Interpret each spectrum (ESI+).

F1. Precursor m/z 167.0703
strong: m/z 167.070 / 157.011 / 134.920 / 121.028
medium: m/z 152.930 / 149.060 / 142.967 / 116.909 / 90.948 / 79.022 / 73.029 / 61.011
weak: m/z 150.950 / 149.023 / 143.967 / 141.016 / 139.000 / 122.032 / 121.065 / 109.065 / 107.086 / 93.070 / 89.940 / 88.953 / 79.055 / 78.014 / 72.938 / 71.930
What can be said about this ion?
By mass alone: 107.086 C8H11+, 73.029 C3H5O2+. Formula: undetermined. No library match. RT = 1.4 min

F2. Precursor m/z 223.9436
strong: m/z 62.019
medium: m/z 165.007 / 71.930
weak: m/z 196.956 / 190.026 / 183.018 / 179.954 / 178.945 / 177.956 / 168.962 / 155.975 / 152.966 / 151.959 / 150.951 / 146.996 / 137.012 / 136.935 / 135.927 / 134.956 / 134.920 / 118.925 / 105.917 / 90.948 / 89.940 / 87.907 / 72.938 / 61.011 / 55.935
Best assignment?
Likely inorganic or metal-containing ion. (p = 0.80). RT = 1.3 min

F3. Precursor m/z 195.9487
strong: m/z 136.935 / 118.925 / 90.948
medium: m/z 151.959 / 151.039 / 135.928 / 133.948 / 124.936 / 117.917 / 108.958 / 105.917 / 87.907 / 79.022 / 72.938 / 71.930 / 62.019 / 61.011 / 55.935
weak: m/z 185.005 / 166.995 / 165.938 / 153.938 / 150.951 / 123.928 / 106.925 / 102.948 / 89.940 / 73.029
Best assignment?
Likely inorganic or metal-containing ion. (p = 0.80). RT = 1.3 min

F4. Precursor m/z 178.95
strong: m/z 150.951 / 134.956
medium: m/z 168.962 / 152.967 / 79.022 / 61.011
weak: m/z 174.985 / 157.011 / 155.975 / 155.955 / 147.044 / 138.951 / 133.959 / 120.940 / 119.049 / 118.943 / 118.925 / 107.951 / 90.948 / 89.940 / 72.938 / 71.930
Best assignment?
Likely inorganic or metal-containing ion. (p = 0.80). RT = 1.3 min

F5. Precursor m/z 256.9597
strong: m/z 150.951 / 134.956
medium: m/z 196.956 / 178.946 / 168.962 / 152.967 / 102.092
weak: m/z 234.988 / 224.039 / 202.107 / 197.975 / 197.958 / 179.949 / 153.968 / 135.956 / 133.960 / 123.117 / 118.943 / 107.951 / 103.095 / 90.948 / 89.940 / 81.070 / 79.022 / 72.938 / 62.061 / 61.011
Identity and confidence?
Likely inorganic or metal-containing ion. (p = 0.80). RT = 1.4 min

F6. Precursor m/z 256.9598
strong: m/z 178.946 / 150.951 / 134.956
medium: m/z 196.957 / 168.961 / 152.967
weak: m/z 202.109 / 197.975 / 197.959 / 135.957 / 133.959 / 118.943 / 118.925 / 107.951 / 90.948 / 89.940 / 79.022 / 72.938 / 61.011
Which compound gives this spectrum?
Likely inorganic or metal-containing ion. (p = 0.80). RT = 1.3 min

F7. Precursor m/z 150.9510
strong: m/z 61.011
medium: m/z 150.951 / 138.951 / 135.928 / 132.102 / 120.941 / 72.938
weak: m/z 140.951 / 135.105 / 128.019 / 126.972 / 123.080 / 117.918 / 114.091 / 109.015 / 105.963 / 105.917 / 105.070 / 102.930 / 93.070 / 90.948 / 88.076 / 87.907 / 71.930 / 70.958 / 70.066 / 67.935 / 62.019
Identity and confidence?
Formula: undetermined. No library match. RT = 1.3 min

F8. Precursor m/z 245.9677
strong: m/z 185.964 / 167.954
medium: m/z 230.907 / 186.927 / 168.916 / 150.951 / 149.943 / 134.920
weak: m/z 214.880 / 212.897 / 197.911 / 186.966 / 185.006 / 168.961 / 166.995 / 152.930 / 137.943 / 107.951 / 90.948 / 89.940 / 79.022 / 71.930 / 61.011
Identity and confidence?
Likely inorganic or metal-containing ion. (p = 0.80). RT = 1.4 min

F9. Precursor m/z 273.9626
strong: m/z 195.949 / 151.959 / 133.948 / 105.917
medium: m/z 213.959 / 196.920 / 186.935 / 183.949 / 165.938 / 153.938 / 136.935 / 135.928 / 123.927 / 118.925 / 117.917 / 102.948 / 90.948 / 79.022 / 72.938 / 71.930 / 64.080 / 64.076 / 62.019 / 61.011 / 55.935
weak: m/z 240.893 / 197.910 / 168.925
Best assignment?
Likely inorganic or metal-containing ion. (p = 0.80). RT = 1.3 min

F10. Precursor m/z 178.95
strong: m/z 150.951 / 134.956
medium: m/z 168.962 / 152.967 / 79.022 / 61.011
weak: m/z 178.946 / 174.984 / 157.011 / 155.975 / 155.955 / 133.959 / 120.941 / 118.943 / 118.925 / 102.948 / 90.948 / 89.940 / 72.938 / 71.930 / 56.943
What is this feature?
Likely inorganic or metal-containing ion. (p = 0.80). RT = 1.4 min

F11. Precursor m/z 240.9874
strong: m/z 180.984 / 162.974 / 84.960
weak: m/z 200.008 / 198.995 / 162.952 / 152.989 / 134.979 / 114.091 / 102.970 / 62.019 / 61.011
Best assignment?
Likely inorganic or metal-containing ion. This scan alone may not settle the call. (p = 0.78). RT = 1.4 min

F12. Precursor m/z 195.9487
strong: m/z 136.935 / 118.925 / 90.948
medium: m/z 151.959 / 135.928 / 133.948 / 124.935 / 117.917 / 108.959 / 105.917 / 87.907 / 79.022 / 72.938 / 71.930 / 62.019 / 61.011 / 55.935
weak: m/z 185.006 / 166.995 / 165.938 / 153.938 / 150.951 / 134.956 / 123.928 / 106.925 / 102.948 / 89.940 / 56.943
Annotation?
Likely inorganic or metal-containing ion. (p = 0.80). RT = 1.4 min

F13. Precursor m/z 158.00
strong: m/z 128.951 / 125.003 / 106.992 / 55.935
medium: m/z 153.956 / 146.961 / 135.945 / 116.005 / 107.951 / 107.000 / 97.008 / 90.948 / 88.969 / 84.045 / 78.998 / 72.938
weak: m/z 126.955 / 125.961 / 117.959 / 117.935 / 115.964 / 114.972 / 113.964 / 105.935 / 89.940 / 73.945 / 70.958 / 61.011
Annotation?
Likely inorganic or metal-containing ion. (p = 0.80). RT = 1.3 min

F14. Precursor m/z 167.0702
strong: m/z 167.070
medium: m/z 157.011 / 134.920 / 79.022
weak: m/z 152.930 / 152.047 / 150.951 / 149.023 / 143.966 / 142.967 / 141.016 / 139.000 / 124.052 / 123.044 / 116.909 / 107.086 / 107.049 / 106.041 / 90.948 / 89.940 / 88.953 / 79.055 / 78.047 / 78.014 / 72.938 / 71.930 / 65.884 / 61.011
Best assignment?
By mass alone: 107.086 C8H11+, 79.055 C6H7+. Formula: undetermined. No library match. RT = 1.3 min

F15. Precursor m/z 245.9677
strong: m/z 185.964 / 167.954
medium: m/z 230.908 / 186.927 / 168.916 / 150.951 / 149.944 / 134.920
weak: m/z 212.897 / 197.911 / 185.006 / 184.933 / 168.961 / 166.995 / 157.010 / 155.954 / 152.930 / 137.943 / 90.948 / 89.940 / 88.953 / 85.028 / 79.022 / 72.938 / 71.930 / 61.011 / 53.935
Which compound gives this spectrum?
Likely inorganic or metal-containing ion. (p = 0.80). RT = 1.3 min

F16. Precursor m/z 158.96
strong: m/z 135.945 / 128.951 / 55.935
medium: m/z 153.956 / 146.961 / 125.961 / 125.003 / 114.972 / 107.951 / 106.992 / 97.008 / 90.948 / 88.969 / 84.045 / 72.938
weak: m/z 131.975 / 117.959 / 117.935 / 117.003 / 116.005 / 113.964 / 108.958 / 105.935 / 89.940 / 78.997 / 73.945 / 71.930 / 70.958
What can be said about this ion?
Likely inorganic or metal-containing ion. (p = 0.80). RT = 1.3 min

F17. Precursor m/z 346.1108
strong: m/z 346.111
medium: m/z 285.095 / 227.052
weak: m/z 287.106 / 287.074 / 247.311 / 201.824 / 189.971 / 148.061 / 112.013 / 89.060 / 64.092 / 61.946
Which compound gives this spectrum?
By mass alone: 89.060 C4H9O2+. Commonly read as 89.060 (polyethylene glycol unit), though other structures fit. Formula: undetermined. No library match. RT = 1.3 min

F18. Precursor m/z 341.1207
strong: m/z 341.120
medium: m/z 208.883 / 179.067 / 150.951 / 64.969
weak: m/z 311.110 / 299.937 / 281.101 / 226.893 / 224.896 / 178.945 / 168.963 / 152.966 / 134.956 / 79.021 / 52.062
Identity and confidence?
Formula: undetermined. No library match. RT = 1.4 min

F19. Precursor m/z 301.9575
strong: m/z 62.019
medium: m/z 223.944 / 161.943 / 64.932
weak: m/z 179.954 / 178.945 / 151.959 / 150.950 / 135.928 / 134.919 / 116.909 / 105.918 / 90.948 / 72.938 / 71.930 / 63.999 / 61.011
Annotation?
Likely inorganic or metal-containing ion. (p = 0.80). RT = 1.3 min

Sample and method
Species: Euphorbiaceae
Acquired on: Q-Exactive Plus
Preparation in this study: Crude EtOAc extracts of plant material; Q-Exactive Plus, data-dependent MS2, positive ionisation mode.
Run details: extract: ethyl acetate; method: Q-Exactive Plus, ddMS2, positive mode; setting: New Caledonia; material: plant crude extract
Dataset: New Caledonian Euphorbiaceae part1
Repository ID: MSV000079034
